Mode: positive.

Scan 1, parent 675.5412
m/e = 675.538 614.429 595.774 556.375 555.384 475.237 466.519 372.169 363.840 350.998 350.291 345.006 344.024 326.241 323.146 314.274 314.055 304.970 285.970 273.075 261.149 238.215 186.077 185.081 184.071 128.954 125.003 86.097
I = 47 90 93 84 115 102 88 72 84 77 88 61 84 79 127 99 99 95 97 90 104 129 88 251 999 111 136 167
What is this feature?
Fragment formulas: 261.149 C16H21O3+, 238.215 C15H28NO+, 86.097 C5H12N+. The ion is C37H76N2O6P+. Much of the strong signal is not assigned to this ion. Eluted at 2.0 min.

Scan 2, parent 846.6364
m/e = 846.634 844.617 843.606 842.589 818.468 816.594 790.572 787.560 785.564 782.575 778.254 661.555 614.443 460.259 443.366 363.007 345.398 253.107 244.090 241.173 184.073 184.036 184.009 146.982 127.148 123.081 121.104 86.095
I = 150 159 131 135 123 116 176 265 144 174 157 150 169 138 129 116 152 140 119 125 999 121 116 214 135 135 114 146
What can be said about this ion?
Losses from the precursor: C4H8 to 790.572, C3H9N to 787.560. Eluted at 2.0 min.

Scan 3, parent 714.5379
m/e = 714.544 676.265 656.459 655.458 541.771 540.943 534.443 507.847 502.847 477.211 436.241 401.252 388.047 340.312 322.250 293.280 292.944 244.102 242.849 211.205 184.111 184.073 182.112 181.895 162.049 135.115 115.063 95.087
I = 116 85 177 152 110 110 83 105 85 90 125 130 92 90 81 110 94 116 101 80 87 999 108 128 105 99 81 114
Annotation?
Ion formula probably C38H78NNaO7P+. Another ion of the same compound would help confirm this. Confidence 0.84. Eluted at 2.0 min.

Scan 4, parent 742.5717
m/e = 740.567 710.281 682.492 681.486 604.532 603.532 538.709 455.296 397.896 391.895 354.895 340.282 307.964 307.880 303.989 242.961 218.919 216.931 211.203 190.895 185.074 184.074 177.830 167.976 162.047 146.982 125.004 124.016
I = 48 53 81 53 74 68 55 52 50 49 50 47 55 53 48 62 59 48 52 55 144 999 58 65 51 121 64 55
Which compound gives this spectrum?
Peaks explained: 604.532 C38H70NO4+, 603.532 C39H71O4+, 184.074 C5H15NO4P+, 124.016 C2H7NO3P+. C42H81NO7P+; most likely C42H80NO7P as [M+H]+. No structure assigned. Confidence 0.91. Eluted at 2.9 min.

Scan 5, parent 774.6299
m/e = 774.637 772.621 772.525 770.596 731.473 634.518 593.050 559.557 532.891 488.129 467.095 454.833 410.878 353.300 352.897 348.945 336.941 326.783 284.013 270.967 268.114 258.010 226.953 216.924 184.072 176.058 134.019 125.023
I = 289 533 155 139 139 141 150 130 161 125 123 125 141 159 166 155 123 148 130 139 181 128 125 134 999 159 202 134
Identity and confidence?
Ion formula probably C44H89NO7P+. This scan alone may not settle the call. Eluted at 3.5 min.

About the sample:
Mass spectrometer: maXis
Study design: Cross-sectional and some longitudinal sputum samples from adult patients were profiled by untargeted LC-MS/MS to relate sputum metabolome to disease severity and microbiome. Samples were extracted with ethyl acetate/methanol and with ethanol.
This injection: run type: blank; method: C18 reversed-phase, positive ESI, maXis qTOF
Dataset: Cross Sectional CF Sputum Samples
Keywords: cystic fibrosis, sputum
Repository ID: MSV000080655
